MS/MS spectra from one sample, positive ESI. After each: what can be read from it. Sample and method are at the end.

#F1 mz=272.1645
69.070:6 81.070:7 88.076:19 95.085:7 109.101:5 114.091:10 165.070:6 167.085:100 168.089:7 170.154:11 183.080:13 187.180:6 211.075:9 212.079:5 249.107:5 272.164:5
Small ions: 114.091 C6H12NO+, 95.085 C7H11+, 88.076 C4H10NO+, 81.070 C6H9+, 69.070 C5H9+. Ranked ion formulas (unconfirmed): C17H22NO2+ 0.46. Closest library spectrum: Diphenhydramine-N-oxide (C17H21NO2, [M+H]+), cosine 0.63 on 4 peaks; too weak to name it. Observed at 255 s.

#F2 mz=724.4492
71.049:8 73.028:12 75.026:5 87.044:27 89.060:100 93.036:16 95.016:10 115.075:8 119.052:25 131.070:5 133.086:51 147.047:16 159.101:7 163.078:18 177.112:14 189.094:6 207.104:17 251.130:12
Small ions: 159.101 C8H15O3+, 133.086 C6H13O3+, 115.075 C6H11O2+, 89.060 C4H9O2+, 87.044 C4H7O2+, 73.028 C3H5O2+, 71.049 C4H7O+. Possible markers: 133.086 (polyethylene glycol unit), 89.060 (polyethylene glycol unit). No confident formula. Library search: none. Observed at 255 s.

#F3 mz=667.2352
87.044:3[C4H7O2+] 89.059:4[C4H9O2+] 95.049:1[C6H7O+] 133.086:2[C6H13O3+] 137.059:2[C8H9O2+] 140.068:7 177.053:1[C10H9O3+] 184.073:4[C9H12O4+•] 205.048:1 365.192:1 425.120:5[C21H22NaO8+] 440.143:31[C22H25NaO8+•] 441.148:5 667.234:100[precursor]
Tentatively COc1cc(C(O)C(CO)Oc2c(OC)cc(C3OCC4C(c5cc(OC)c(O)c(OC)c5)OCC34)cc2OC)cc(OC)c1O or a related isomer (C33H40O13, [M+Na]+). Class: Furanoid lignans. Observed at 256 s.
Possible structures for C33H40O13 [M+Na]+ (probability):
- COc1cc(C(O)C(CO)Oc2c(OC)cc(C3OCC4C(c5cc(OC)c(O)c(OC)c5)OCC34)cc2OC)cc(OC)c1O: 32%
- COc1cc(C2OCC3C(c4cc(OC)c(OC(CO)C(O)c5ccc(OC)c(O)c5OC)c(OC)c4)OCC23)cc(OC)c1O: 21%
- something else: 47%

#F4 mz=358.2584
81.070:5[C6H9+] 95.085:5[C7H11+] 112.075:13 197.153:4[C12H21O2+] 209.117:18 254.211:100[C15H28NO2+] 255.214:26 295.190:19[C17H27O4+ (loss of C2H9NO)] 358.263:5
Best ion formula, uncertain: C19H36NO5+. Observed at 257 s.

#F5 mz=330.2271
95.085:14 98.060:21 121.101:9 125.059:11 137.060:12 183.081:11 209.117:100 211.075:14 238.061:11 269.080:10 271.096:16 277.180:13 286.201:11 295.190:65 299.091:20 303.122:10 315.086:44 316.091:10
Composition C17H32NO5+; not identified further. Some main peaks are unassigned, so the spectrum may be mixed. Observed at 257 s.

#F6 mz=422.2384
83.085:27[C6H11+] 97.101:13[C7H13+] 111.080:22[C7H11O+] 123.041:28 125.096:27[C8H13O+] 143.070:23[C7H11O3+] 157.086:17[C8H13O3+] 175.096:47[C8H15O4+] 189.112:32[C9H17O4+] 199.096:15[C10H15O4+] 213.112:70[C11H17O4+] 217.107:40[C10H17O5+] 227.127:58[C12H19O4+] 231.122:100[C11H19O5+] 245.138:67[C12H21O5+] 369.190:15[C19H29O7+ (loss of 2 H2O + NH3)] 387.201:66[C19H31O8+ (loss of H2O + NH3)] 388.205:11
Best ion formula, uncertain: C19H36NO9+. Observed at 257 s.

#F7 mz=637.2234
87.044:4[C4H7O2+] 89.060:16[C4H9O2+] 95.049:4[C6H7O+] 95.085:2[C7H11+] 114.091:3 133.086:9[C6H13O3+] 137.059:2[C8H9O2+] 140.068:6 177.112:2[C8H17O4+] 184.073:4[C9H12O4+•] 410.135:2 425.120:4[C21H22NaO8+] 440.144:26[C22H25NaO8+•] 441.146:4 481.174:2 579.350:4 619.381:4 637.223:100[precursor]
Tentatively COc1ccc(C(O)C(CO)Oc2c(OC)cc(C3OCC4C(c5cc(OC)c(O)c(OC)c5)OCC34)cc2OC)cc1O or a related isomer (C32H38O12, [M+Na]+). Class: Furanoid lignans. Observed at 258 s.
Possible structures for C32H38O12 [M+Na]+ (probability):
- buddlenol C, COc1cc(C(O)C(CO)Oc2c(OC)cc(C3OCC4C(c5cc(OC)c(O)c(OC)c5)OCC34)cc2OC)ccc1O: 30%
- COc1ccc(C(O)C(CO)Oc2c(OC)cc(C3OCC4C(c5cc(OC)c(O)c(OC)c5)OCC34)cc2OC)cc1O: 7%
- COc1cc(C2OCC3C(c4cc(OC)c(OC(CO)C(O)c5cccc(O)c5OC)c(OC)c4)OCC23)cc(OC)c1O: 7%
- COc1cc(C(O)C(OC)Oc2c(OC)cc(C3OCC4C(c5cc(OC)c(O)c(OC)c5)OCC34)cc2OC)ccc1O: 6%
- COc1cc(C(O)C(CO)Oc2c(OC)cc(C3OC(c4cc(OC)c(O)c(OC)c4)C4COCC34)cc2OC)ccc1O: 3%
- something else: 47%

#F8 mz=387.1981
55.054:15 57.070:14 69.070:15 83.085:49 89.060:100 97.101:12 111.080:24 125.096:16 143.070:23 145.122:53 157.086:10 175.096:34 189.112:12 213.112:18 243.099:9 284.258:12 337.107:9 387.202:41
Small ions: 157.086 C8H13O3+, 145.122 C8H17O2+, 143.070 C7H11O3+, 125.096 C8H13O+, 111.080 C7H11O+, 97.101 C7H13+, 89.060 C4H9O2+, 83.085 C6H11+, 69.070 C5H9+, 57.070 C4H9+, 55.054 C4H7+. Possible markers: 89.060 (polyethylene glycol unit). Ranked ion formulas (unconfirmed): C14H31N2O10+ 0.43. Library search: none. Observed at 259 s.

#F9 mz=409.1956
83.085:10[C6H11+] 89.060:9[C4H9O2+] 99.044:8[C5H7O2+] 111.080:9[C7H11O+] 125.096:12[C8H13O+] 146.981:11[C2H5NaO4P+] 175.096:7[C8H15O4+] 185.115:49[C8H18NaO3+] 189.112:8[C9H17O4+] 191.007:8[C4H9NaO5P+] 203.127:8[C10H19O4+] 217.143:9[C11H21O4+] 231.122:8[C11H19O5+] 245.137:11[C12H21O5+] 247.071:8[C8H17NaO5P+] 265.081:33[C8H19NaO6P+] 373.223:13 409.198:100[precursor]
Tentatively bis[2-(2-butoxyethoxy)ethyl] hydrogen phosphate, CCCCOCCOCCOP(=O)(O)OCCOCCOCCCC or a related isomer (C16H35O8P, [M+Na]+). Observed at 261 s.
Possible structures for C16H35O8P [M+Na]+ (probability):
- bis[2-(2-butoxyethoxy)ethyl] hydrogen phosphate, CCCCOCCOCCOP(=O)(O)OCCOCCOCCCC: 38%
- bis(2-hexylperoxyethyl) hydrogen phosphate, CCCCCCOOCCOP(=O)(O)OCCOOCCCCCC: 4%
- something else: 58%

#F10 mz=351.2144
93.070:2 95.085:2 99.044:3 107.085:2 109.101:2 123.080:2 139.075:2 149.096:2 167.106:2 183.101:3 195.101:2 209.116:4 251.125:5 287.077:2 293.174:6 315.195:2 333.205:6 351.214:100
Losses from the precursor: H2O to 333.205. Small ions: 149.096 C10H13O+, 123.080 C8H11O+, 109.101 C8H13+, 107.085 C8H11+, 99.044 C5H7O2+, 95.085 C7H11+, 93.070 C7H9+. No confident formula. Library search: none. Observed at 262 s.

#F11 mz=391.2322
57.070:10[C4H9+] 71.085:15[C5H11+] 83.085:15[C6H11+] 97.101:8[C7H13+] 111.080:9[C7H11O+] 125.096:11[C8H13O+] 149.023:100[C8H5O3+] 167.034:14[C8H7O4+] 175.096:13[C8H15O4+] 177.088:12 189.112:8[C9H17O4+] 203.127:6[C10H19O4+] 207.099:11 213.112:7[C11H17O4+] 217.143:8[C11H21O4+] 231.122:9[C11H19O5+] 245.138:10[C12H21O5+] 373.224:17
Best ion formula, uncertain: C19H35O8+. Observed at 262 s.

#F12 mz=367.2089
59.049:2[C3H7O+] 83.049:2[C5H7O+] 95.049:1[C6H7O+] 99.044:4[C5H7O2+] 101.060:2[C5H9O2+] 109.065:1[C7H9O+] 123.042:2[C5H8NaO2+] 123.080:2[C8H11O+] 165.091:2[C10H13O2+] 183.102:1[C10H15O3+] 203.022:3 217.122:3 221.033:2 307.186:3 327.112:5 345.122:5 349.200:3 367.209:100[precursor]
Best ion formula, uncertain: C18H32NaO6+. A better scan would help confirm this. Observed at 262 s.

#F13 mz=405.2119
83.086:16[C6H11+] 95.085:15[C7H11+] 97.101:23[C7H13+] 107.085:18[C8H11+] 125.096:38[C8H13O+] 137.060:17[C8H9O2+] 143.070:37[C7H11O3+] 149.058:16 167.071:16[C9H11O3+] 189.112:32[C9H17O4+] 199.096:28[C10H15O4+] 203.070:17[C12H11O3+] 213.112:25[C11H17O4+] 217.106:20 227.127:80[C12H19O4+] 245.138:22[C12H21O5+] 249.110:100 387.201:63[C19H31O8+ (loss of H2O)]
Composition C19H33O9+; not identified further. Class: Glycerolipids. Observed at 263 s.

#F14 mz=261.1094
69.070:1[C5H9+] 81.070:1[C6H9+] 93.070:1[C7H9+] 95.049:1[C6H7O+] 95.086:2[C7H11+] 105.070:1[C8H9+] 107.085:1[C8H11+] 111.080:1[C7H11O+] 119.085:1[C9H11+] 123.080:1[C8H11O+] 133.101:1[C10H13+] 145.100:1[C11H13+] 147.116:1[C11H15+] 151.075:1[C9H11O2+] 157.101:1[C12H13+] 159.116:1[C12H15+] 243.173:1 261.108:100[precursor]
Likely formula C13H18O4 ([M+Na]+, ion C13H18NaO4+). Observed at 263 s.

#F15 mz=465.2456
59.049:5[C3H7O+] 89.060:11[C4H9O2+] 95.085:4[C7H11+] 99.044:5[C5H7O2+] 123.042:6[C5H8NaO2+] 125.096:5[C8H13O+] 133.086:5[C6H13O3+] 163.073:7[C8H12NaO2+] 183.138:6[C11H19O2+] 207.099:6[C10H16NaO3+] 227.127:6[C12H19O4+] 249.110:10[C12H18NaO4+] 265.141:4[C13H22NaO4+] 307.152:6[C15H24NaO5+] 349.162:12[C17H26NaO6+] 407.203:8[C20H32NaO7+ (loss of C3H6O)] 447.231:6 465.246:100[precursor]
Likely formula C23H38O8 ([M+Na]+, ion C23H38NaO8+). Observed at 264 s.

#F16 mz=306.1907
55.054:10[C4H7+] 83.049:7[C5H7O+] 83.085:11[C6H11+] 97.101:35[C7H13+] 101.060:48[C5H9O2+] 107.085:8[C8H11+] 111.044:55[C6H7O2+] 113.060:17[C6H9O2+] 114.063:11 125.096:83[C8H13O+] 129.054:56[C6H9O3+] 143.107:100[C8H15O2+] 144.110:6 147.065:56[C6H11O4+] 245.151:20 253.143:28[C14H21O4+ (loss of 2 H2O + NH3)] 271.153:6[C14H23O5+ (loss of H2O + NH3)] 289.164:57[C14H25O6+ (loss of NH3)]
Tentatively Mono(2-ethyl-5-carboxypentyl) adipate, CCC(CCCC(=O)O)COC(=O)CCCCC(=O)O or a related isomer (C14H24O6, [M+NH4]+). Observed at 264 s.
Possible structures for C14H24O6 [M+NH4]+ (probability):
- Mono(2-ethyl-5-carboxypentyl) adipate, CCC(CCCC(=O)O)COC(=O)CCCCC(=O)O: 11%
- 2-hydroxy-2-(4-hydroxyheptyl)-1,3-dioxonane-4,9-dione, CCCC(O)CCCC1(O)OC(=O)CCCCC(=O)O1: 4%
- something else: 85%

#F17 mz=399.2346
73.028:7[C3H5O2+] 80.054:5 81.070:4[C6H9+] 87.044:6[C4H7O2+] 89.060:18[C4H9O2+] 97.101:4[C7H13+] 99.044:9[C5H7O2+] 102.068:4 107.085:4[C8H11+] 125.096:6[C8H13O+] 133.086:11[C6H13O3+] 177.112:5[C8H17O4+] 183.100:10[C8H16NaO3+] 199.073:4 217.143:6[C11H21O4+] 239.125:7[C11H20NaO4+] 302.284:10 399.235:100[precursor]
Likely formula C19H36O7 ([M+Na]+, ion C19H36NaO7+). A better scan would help confirm this. Observed at 264 s.

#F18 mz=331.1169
137.060:7[C8H9O2+] 149.059:22[C9H9O2+] 156.044:5 165.070:4[C13H9+] 183.080:7[C13H11O+] 209.117:14 211.075:9[C14H11O2+] 225.090:5[C15H13O2+] 243.101:4[C15H15O3+ (loss of C3H4O3)] 251.163:4 253.086:4[C16H13O3+ (loss of C2H6O3)] 256.073:4[C15H12O4+•] 271.096:6[C16H15O4+ (loss of C2H4O2)] 295.190:8 299.091:4[C17H15O5+ (loss of CH4O)] 315.086:11[C17H15O6+ (loss of CH4)] 316.090:5 331.117:100[precursor]
Likely formula C18H18O6 ([M+H]+, ion C18H19O6+). Observed at 265 s.

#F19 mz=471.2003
107.049:9[C7H7O+] 133.065:10[C9H9O+] 137.060:14[C8H9O2+] 147.080:5[C10H11O+] 161.059:10[C10H9O2+] 162.067:11[C10H10O2+•] 163.075:4[C10H11O2+] 185.096:6[C13H13O+] 229.086:5[C14H13O3+] 235.075:9[C16H11O2+] 255.101:5[C16H15O3+] 267.101:6[C17H15O3+] 277.122:7[C19H17O2+] 309.148:100[C20H21O3+] 310.151:10
Best ion formula, uncertain: C26H31O8+. Observed at 265 s.

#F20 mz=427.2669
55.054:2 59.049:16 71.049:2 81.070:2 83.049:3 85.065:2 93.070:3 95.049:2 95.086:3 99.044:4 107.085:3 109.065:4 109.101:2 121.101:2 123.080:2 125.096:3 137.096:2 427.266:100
Small ions: 137.096 C9H13O+, 125.096 C8H13O+, 123.080 C8H11O+, 121.101 C9H13+, 109.101 C8H13+, 109.065 C7H9O+, 107.085 C8H11+, 99.044 C5H7O2+, 95.086 C7H11+, 95.049 C6H7O+, 93.070 C7H9+, 85.065 C5H9O+, 83.049 C5H7O+, 81.070 C6H9+, 71.049 C4H7O+, 59.049 C3H7O+, 55.054 C4H7+. No confident formula. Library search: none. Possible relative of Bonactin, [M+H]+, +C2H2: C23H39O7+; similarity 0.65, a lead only. Observed at 266 s.

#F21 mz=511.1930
59.049:6[C3H7O+] 73.028:4[C3H5O2+] 87.044:6[C4H7O2+] 89.060:13[C4H9O2+] 95.049:5[C6H7O+] 97.064:4[C6H9O+] 123.042:4[C5H8NaO2+] 125.096:7[C8H13O+] 133.086:7[C6H13O3+] 137.059:5[C8H9O2+] 140.068:5 149.095:4[C10H13O+] 167.070:8[C9H11O3+] 189.112:4[C9H17O4+] 227.127:5[C12H19O4+] 475.250:5 493.243:5 511.191:100[precursor]
Likely formula C26H32O9 ([M+Na]+, ion C26H32NaO9+). Another ion of the same compound would help confirm this. Observed at 266 s.

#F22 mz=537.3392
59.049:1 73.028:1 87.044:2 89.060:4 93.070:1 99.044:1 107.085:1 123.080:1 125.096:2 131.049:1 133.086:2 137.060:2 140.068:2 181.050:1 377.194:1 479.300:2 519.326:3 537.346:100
Small ions: 137.060 C8H9O2+, 133.086 C6H13O3+, 125.096 C8H13O+, 123.080 C8H11O+, 107.085 C8H11+, 99.044 C5H7O2+, 93.070 C7H9+, 89.060 C4H9O2+, 87.044 C4H7O2+, 73.028 C3H5O2+, 59.049 C3H7O+. Possible markers: 133.086 (polyethylene glycol unit), 89.060 (polyethylene glycol unit). No confident formula. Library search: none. Observed at 267 s.

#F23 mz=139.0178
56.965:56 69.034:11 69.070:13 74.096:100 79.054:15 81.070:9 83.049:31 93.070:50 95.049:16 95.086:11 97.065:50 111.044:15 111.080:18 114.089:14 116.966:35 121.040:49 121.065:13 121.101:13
No confident formula. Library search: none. Observed at 267 s.

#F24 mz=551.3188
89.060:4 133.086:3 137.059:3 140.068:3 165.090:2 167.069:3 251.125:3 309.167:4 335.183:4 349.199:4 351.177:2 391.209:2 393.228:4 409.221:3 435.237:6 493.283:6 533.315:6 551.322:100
Small ions: 133.086 C6H13O3+, 89.060 C4H9O2+. Possible markers: 133.086 (polyethylene glycol unit), 89.060 (polyethylene glycol unit). No confident formula. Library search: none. Observed at 267 s.

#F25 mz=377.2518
55.055:26[C4H7+] 67.054:11[C5H7+] 69.070:11[C5H9+] 71.049:11[C4H7O+] 79.054:17[C6H7+] 81.070:21[C6H9+] 83.085:22[C6H11+] 95.085:17[C7H11+] 97.101:64[C7H13+] 99.044:13[C5H7O2+] 107.085:34[C8H11+] 123.080:10[C8H11O+] 125.096:100[C8H13O+] 143.107:32[C8H15O2+] 199.133:10[C11H19O3+] 217.143:92[C11H21O4+] 359.243:91[C19H35O6+ (loss of H2O)] 360.248:13
Best ion formula, uncertain: C19H37O7+. Observed at 267 s.

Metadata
Acquired on: Q Exactive
Sample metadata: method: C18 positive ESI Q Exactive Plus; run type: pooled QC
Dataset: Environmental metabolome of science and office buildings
Keywords: built environment
Accession: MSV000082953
